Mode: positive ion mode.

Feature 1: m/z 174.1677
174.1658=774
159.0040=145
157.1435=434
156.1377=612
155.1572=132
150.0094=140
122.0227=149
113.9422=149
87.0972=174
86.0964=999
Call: No formula scored well. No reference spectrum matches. RT = 0.8 min

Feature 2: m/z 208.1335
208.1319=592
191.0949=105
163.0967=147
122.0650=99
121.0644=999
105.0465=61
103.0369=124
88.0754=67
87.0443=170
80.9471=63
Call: Best ion formula, uncertain: C12H18NO2+. This scan alone may not settle the call. RT = 0.9 min.
Assigned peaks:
- 208.1319: C12H18NO2+ (precursor)
- 121.0644: C8H9O+ (C4H9NO lost)
- 88.0754: C4H10NO+ (C8H8O lost)
- 87.0443: C4H7O2+ (C8H11N lost)

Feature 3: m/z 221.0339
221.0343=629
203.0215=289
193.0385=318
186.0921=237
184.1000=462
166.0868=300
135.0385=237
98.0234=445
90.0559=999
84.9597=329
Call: Neutral losses: CO to 193.0385. Low-mass fragments fit 98.0234 C4H4NO2+. No formula scored well. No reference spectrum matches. RT = 1.0 min

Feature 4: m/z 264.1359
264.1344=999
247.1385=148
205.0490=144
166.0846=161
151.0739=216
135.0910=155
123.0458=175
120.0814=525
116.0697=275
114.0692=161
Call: Low-mass fragments fit 120.0814 C8H10N+, 116.0697 C5H10NO2+. Commonly read as 120.0814 (phenylalanine immonium), though other structures fit. No formula scored well. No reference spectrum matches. RT = 2.3 min

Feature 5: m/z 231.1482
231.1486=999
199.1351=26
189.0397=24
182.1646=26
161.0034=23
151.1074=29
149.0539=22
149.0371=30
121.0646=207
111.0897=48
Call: The ion is C14H19N2O+. This scan alone may not settle the call. RT = 2.6 min

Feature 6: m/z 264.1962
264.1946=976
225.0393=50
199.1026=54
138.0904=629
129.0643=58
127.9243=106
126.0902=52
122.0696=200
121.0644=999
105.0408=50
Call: Tentatively N-[2-(4-hydroxyphenyl)ethyl]octanamide, CCCCCCCC(=O)NCCc1ccc(O)cc1 (C16H25NO2, [M+H]+). This scan alone may not settle the call. RT = 4.7 min.
Assigned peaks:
- 264.1946: C16H26NO2+ (precursor)
- 138.0904: C8H12NO+ (C8H14O lost)
- 126.0902: C7H12NO+ (C9H14O lost)
- 121.0644: C8H9O+ (C8H17NO lost)
Chance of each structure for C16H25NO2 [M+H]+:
- N-[2-(4-hydroxyphenyl)ethyl]octanamide, CCCCCCCC(=O)NCCc1ccc(O)cc1, p=0.68
- other, p=0.32

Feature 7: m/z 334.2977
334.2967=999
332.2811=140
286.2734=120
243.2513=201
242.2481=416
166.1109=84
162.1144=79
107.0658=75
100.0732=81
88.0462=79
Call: No formula scored well. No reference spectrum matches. RT = 5.2 min

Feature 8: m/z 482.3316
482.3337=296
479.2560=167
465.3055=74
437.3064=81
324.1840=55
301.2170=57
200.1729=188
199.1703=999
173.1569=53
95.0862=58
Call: Low-mass fragments fit 95.0862 C7H11+. No formula scored well. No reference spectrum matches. RT = 6.1 min

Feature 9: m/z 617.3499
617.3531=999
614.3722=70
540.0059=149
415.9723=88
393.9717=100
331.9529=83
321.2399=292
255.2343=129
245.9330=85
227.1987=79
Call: No formula scored well. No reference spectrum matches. RT = 6.7 min

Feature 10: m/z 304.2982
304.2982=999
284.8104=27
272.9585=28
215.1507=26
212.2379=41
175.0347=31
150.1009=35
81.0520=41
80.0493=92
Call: Best ion formula, uncertain: C21H38N+. This scan alone may not settle the call. RT = 8.5 min

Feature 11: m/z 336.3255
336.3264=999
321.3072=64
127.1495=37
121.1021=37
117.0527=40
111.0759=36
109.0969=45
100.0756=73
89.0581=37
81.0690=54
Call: Best ion formula, uncertain: C22H42NO+. This scan alone may not settle the call. RT = 8.6 min

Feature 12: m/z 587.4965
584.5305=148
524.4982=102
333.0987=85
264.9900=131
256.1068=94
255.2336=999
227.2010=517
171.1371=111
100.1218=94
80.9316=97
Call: No formula scored well. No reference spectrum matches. RT = 9.6 min

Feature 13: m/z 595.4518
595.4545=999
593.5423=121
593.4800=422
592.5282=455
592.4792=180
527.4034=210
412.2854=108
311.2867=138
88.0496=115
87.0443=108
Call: Low-mass fragments fit 87.0443 C4H7O2+. No formula scored well. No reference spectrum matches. RT = 9.7 min

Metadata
Organism or sample type: Homo sapiens
Instrument: maXis impact HD
Extract: 90% ethanol-water
Material: stool (fecal swab)
Method: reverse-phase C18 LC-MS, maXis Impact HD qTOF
Dataset: American Gut Phase 1 - Metabolomics
